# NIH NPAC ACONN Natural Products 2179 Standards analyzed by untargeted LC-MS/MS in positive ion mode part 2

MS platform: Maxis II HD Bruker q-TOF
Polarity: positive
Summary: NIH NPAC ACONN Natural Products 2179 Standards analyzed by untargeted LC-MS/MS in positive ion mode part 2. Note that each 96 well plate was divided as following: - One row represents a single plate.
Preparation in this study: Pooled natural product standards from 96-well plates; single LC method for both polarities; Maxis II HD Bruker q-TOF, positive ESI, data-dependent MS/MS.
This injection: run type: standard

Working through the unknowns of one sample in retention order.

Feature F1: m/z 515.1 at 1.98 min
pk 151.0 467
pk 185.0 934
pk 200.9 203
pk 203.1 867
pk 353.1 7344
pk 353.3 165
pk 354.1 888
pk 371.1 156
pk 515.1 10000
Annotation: [M+Na]+ of C20H28O14; a weak lead is 6-O-Vanilloylsucrose, COc1cc(C(=O)OCC2OC(OC3(CO)OC(CO)C(O)C3O)C(O)C(O)C2O)ccc1O or something close to it. Estimated probability 0.68.
Candidates for C20H28O14 [M+Na]+, with the chance of each: 6-O-Vanilloylsucrose, COc1cc(C(=O)OCC2OC(OC3(CO)OC(CO)C(O)C3O)C(O)C(O)C2O)ccc1O, p=12%; something else, p=88%

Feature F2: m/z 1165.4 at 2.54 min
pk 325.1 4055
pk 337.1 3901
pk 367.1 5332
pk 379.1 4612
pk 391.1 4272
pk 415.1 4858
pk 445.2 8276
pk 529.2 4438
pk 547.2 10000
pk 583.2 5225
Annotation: Tentative composition C54H69O28+. This ion alone may not settle the call. Estimated probability 0.65.

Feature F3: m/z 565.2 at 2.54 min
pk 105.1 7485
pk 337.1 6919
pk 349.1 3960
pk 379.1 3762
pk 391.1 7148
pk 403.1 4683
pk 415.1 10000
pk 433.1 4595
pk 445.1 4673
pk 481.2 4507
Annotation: Ion formula C27H33O13+; adduct and structure open. Estimated probability 0.99.
Candidates for C27H34O14 [M+H-H2O]+, with the chance of each: O=C(CCc1ccccc1)c1c(O)c(C2OC(CO)C(O)C(O)C2O)c(O)c(C2OC(CO)C(O)C(O)C2O)c1O, p=30%; something else, p=70%
